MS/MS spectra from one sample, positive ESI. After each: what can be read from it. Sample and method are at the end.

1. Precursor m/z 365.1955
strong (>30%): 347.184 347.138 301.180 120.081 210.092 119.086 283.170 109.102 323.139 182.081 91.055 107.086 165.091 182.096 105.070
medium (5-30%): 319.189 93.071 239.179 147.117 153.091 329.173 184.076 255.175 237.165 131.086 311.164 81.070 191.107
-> Losses from the precursor: 3 H2O to 311.164, CH2O2 + H2O to 301.180. Low-mass fragments fit 147.117 C11H15+, 131.086 C10H11+, 120.081 C8H10N+, 119.086 C9H11+, 109.102 C8H13+, 107.086 C8H11+, 105.070 C8H9+, 93.071 C7H9+, 91.055 C7H7+, 81.070 C6H9+. Commonly read as 120.081 (phenylalanine immonium), 91.055 (benzyl or tropylium), though other structures fit. Eluted at 618 s.

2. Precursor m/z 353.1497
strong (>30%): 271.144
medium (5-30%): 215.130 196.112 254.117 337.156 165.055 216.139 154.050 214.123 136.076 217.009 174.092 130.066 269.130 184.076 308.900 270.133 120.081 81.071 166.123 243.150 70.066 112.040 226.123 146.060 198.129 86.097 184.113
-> Likely formula C20H20N2O4 ([M+H]+, ion C20H21N2O4+). Estimated probability 0.78. Eluted at 605 s.
Peak formulas, by exact mass: 271.144 C16H19N2O2+ loss of C4H2O2 | 269.130 C16H17N2O2+ loss of C4H4O2 | 226.123 C15H16NO+ | 216.139 C14H18NO+ | 215.130 C14H17NO+• | 214.123 C14H16NO+ | 198.129 C14H16N+ | 196.112 C14H14N+ | 184.113 C13H14N+ | 184.076 C12H10NO+ | 174.092 C11H12NO+ | 166.123 C10H16NO+ | 165.055 C9H9O3+ | 154.050 C7H8NO3+ | 146.060 C9H8NO+ | 136.076 C8H10NO+ | 130.066 C9H8N+ | 120.081 C8H10N+ | 112.040 C5H6NO2+ | 86.097 C5H12N+ | 81.071 C6H9+ | 70.066 C4H8N+

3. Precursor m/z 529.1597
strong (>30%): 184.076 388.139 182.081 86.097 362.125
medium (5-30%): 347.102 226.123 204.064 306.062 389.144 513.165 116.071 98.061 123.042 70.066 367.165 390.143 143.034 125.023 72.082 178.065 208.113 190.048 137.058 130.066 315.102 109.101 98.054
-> Low-mass fragments fit 130.066 C9H8N+, 125.023 C6H5O3+, 116.071 C5H10NO2+, 109.101 C8H13+, 98.061 C5H8NO+, 86.097 C5H12N+, 72.082 C4H10N+, 70.066 C4H8N+. Eluted at 615 s.

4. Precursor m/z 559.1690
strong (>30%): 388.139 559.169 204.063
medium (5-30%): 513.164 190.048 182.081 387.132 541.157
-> Tentative formulas, best first: C28H28N2NaO9+ 0.19. Losses from the precursor: CH2O2 to 513.164. Eluted at 621 s.

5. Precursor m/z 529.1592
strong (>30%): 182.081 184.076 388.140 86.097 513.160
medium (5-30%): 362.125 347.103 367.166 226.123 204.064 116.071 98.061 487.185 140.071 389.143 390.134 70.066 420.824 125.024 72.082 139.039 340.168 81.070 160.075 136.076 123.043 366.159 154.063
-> Losses from the precursor: C2H8NO4P to 388.140. Low-mass fragments fit 140.071 C7H10NO2+, 139.039 C7H7O3+, 136.076 C8H10NO+, 125.024 C6H5O3+, 116.071 C5H10NO2+, 98.061 C5H8NO+, 86.097 C5H12N+, 81.070 C6H9+, 72.082 C4H10N+, 70.066 C4H8N+. Eluted at 645 s.

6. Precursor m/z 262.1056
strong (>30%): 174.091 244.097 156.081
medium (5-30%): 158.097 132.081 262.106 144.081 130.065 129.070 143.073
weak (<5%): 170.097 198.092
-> Likely formula C14H15NO4 ([M+H]+, ion C14H16NO4+). Estimated probability 0.73. Eluted at 562 s.
Peak formulas, by exact mass: 262.106 C14H16NO4+ precursor | 244.097 C14H14NO3+ loss of H2O | 198.092 C13H12NO+ loss of CH2O2 + H2O | 174.091 C11H12NO+ loss of C3H4O3 | 170.097 C12H12N+ loss of C2H4O4 | 158.097 C11H12N+ | 156.081 C11H10N+ | 144.081 C10H10N+ | 132.081 C9H10N+ | 130.065 C9H8N+ | 129.070 C10H9+

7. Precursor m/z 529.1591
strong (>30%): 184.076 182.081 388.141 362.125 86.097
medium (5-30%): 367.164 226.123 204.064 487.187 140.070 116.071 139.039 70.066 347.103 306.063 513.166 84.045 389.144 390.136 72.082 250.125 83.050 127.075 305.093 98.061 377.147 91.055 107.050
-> Losses from the precursor: C2H8NO4P to 388.141. Low-mass fragments fit 139.039 C7H7O3+, 116.071 C5H10NO2+, 107.050 C7H7O+, 98.061 C5H8NO+, 91.055 C7H7+, 86.097 C5H12N+, 84.045 C4H6NO+, 83.050 C5H7O+, 72.082 C4H10N+, 70.066 C4H8N+. Commonly read as 70.066 (proline immonium), though other structures fit. Eluted at 633 s.

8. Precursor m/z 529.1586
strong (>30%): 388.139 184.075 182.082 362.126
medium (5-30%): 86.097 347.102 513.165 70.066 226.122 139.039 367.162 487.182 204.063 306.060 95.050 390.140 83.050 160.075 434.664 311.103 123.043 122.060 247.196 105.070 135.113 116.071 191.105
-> Losses from the precursor: C2H8NO4P to 388.139. Low-mass fragments fit 139.039 C7H7O3+, 135.113 C5H15N2O2+, 122.060 C7H8NO+, 116.071 C5H10NO2+, 105.070 C8H9+, 95.050 C6H7O+, 86.097 C5H12N+, 83.050 C5H7O+, 70.066 C4H8N+. Commonly read as 70.066 (proline immonium), though other structures fit. Eluted at 625 s.

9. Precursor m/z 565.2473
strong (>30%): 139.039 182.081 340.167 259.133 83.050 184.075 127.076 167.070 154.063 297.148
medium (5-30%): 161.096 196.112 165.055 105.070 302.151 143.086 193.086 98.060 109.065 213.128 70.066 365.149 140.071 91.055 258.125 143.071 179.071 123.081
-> Low-mass fragments fit 143.086 C11H11+, 143.071 C7H11O3+, 140.071 C7H10NO2+, 139.039 C7H7O3+, 127.076 C7H11O2+, 123.081 C8H11O+, 109.065 C7H9O+, 105.070 C8H9+, 98.060 C5H8NO+, 91.055 C7H7+, 83.050 C5H7O+, 70.066 C4H8N+. Commonly read as 91.055 (benzyl or tropylium), 70.066 (proline immonium), though other structures fit. Eluted at 603 s.

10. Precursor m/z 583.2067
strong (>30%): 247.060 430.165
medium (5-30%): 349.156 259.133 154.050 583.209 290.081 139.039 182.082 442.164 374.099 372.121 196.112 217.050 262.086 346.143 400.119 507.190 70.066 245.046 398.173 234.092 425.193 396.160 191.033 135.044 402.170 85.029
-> Tentative formulas, best first: C33H31N2O8+ 0.14. Low-mass fragments fit 154.050 C7H8NO3+, 139.039 C7H7O3+, 85.029 C4H5O2+, 70.066 C4H8N+. Eluted at 643 s.

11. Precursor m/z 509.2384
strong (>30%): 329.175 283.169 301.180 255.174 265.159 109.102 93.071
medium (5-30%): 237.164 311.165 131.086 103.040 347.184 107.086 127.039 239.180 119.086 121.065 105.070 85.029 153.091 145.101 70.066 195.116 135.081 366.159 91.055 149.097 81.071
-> Losses from the precursor: C6H12O6 to 329.175. Low-mass fragments fit 149.097 C10H13O+, 135.081 C9H11O+, 131.086 C10H11+, 127.039 C6H7O3+, 121.065 C8H9O+, 119.086 C9H11+, 109.102 C8H13+, 107.086 C8H11+, 105.070 C8H9+, 103.040 C4H7O3+, 93.071 C7H9+, 85.029 C4H5O2+, 70.066 C4H8N+. Commonly read as 70.066 (proline immonium), though other structures fit. Eluted at 561 s.

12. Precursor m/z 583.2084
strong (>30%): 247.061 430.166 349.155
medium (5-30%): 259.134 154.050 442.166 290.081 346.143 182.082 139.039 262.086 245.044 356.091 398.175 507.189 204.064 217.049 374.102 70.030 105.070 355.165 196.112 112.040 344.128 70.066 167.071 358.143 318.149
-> Low-mass fragments fit 154.050 C7H8NO3+, 112.040 C5H6NO2+, 105.070 C8H9+, 70.066 C4H8N+, 70.030 C3H4NO+. Eluted at 640 s.

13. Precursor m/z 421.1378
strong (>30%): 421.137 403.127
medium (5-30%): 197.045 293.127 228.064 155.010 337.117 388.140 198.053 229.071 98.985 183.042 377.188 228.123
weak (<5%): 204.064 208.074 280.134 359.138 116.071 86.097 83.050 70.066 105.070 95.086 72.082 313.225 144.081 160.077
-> Tentative composition C21H22N2NaO6+. Estimated probability 0.77. Eluted at 609 s.
Peak formulas, by exact mass: 421.137 C21H22N2NaO6+ precursor | 403.127 C21H20N2NaO5+ loss of H2O | 359.138 C20H20N2NaO3+ loss of CH2O3 | 337.117 C17H18N2NaO4+ loss of C4H4O2 | 293.127 C16H18N2NaO2+ | 280.134 C18H18NO2+ | 229.071 C10H13O6+ | 228.123 C11H18NO4+ | 228.064 C11H11NNaO3+ | 208.074 C12H11NNaO+ | 204.064 C9H11NNaO3+ | 198.053 C10H9NNaO2+ | 197.045 C9H9O5+ | 183.042 C10H8NaO2+ | 160.077 C10H10NO+ | 144.081 C10H10N+ | 116.071 C5H10NO2+ | 105.070 C8H9+ | 95.086 C7H11+ | 86.097 C5H12N+ | 83.050 C5H7O+ | 72.082 C4H10N+ | 70.066 C4H8N+

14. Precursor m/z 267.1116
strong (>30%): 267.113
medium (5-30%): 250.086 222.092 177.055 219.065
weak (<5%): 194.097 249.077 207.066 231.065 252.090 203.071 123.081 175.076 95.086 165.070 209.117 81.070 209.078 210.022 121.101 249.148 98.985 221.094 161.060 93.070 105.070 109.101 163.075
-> Tentative formulas, best first: C8H19N4O4S+ 0.29. Losses from the precursor: NH3 to 250.086, CH3NO to 222.092. Low-mass fragments fit 123.081 C8H11O+, 121.101 C9H13+, 109.101 C8H13+, 105.070 C8H9+, 95.086 C7H11+, 93.070 C7H9+, 81.070 C6H9+. Eluted at 583 s.

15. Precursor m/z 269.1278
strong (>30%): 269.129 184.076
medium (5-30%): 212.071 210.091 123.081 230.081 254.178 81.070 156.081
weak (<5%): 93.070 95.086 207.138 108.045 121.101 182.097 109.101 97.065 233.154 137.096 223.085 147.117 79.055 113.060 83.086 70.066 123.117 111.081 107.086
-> Tentative formulas, best first: C16H17N2O2+ 0.67. The first would be C16H16N2O2 as [M+H]+. If C16H17N2O2+: main product ions: 212.071 C13H10NO2+, 210.091 C14H12NO+, 184.076 C12H10NO+, 182.097 C13H12N+, 156.081 C11H10N+, 137.096 C9H13O+, 123.081 C8H11O+, 121.101 C9H13+, 113.060 C6H9O2+, 111.081 C7H11O+, 109.101 C8H13+, 108.045 C6H6NO+, 107.086 C8H11+, 97.065 C6H9O+, 95.086 C7H11+, 93.070 C7H9+, 83.086 C6H11+, 81.070 C6H9+, 79.055 C6H7+, 70.066 C4H8N+. Eluted at 604 s.

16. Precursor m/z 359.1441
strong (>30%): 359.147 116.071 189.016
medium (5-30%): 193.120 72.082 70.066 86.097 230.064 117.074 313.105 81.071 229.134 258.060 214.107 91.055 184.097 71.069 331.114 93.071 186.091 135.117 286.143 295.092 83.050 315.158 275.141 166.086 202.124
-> Tentative composition C15H23N2O8+. A better scan would help confirm this. Estimated probability 0.58. Eluted at 640 s.
Peak formulas, by exact mass: 359.147 C15H23N2O8+ precursor | 331.114 C13H19N2O8+ loss of C2H4 | 313.105 C13H17N2O7+ loss of C2H6O | 295.092 C13H15N2O6+ loss of C2H8O2 | 286.143 C14H22O6+• | 229.134 C14H17N2O+ | 214.107 C10H16NO4+ | 202.124 C13H16NO+ | 193.120 C7H17N2O4+ | 186.091 C12H12NO+ | 184.097 C9H14NO3+ | 166.086 C9H12NO2+ | 135.117 C10H15+ | 116.071 C5H10NO2+ | 93.071 C7H9+ | 91.055 C7H7+ | 86.097 C5H12N+ | 83.050 C5H7O+ | 81.071 C6H9+ | 72.082 C4H10N+ | 70.066 C4H8N+

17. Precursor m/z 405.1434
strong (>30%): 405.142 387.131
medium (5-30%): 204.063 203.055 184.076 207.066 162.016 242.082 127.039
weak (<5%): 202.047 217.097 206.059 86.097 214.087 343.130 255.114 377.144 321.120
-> Low-mass fragments fit 127.039 C6H7O3+, 86.097 C5H12N+. Eluted at 577 s.

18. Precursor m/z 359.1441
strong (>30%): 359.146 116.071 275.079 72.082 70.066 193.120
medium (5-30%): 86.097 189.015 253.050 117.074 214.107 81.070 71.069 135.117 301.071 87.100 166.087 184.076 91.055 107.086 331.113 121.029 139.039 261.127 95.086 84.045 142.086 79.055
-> Tentative formulas, best first: C15H23N2O8+ 0.09. Losses from the precursor: C2H4 to 331.113. Low-mass fragments fit 142.086 C7H12NO2+, 139.039 C7H7O3+, 135.117 C10H15+, 116.071 C5H10NO2+, 107.086 C8H11+, 95.086 C7H11+, 91.055 C7H7+, 86.097 C5H12N+, 84.045 C4H6NO+, 81.070 C6H9+, 79.055 C6H7+, 72.082 C4H10N+, 70.066 C4H8N+. Commonly read as 70.066 (proline immonium), though other structures fit. Eluted at 582 s.

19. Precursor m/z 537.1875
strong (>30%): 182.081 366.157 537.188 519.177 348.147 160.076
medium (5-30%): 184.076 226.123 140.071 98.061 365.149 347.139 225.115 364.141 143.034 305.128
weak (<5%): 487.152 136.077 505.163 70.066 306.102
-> Tentative formulas, best first: C28H29N2O9+ 0.32. Low-mass fragments fit 140.071 C7H10NO2+, 98.061 C5H8NO+. Eluted at 575 s.

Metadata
Acquired on: Q Exactive
Run details: run type: blank
Data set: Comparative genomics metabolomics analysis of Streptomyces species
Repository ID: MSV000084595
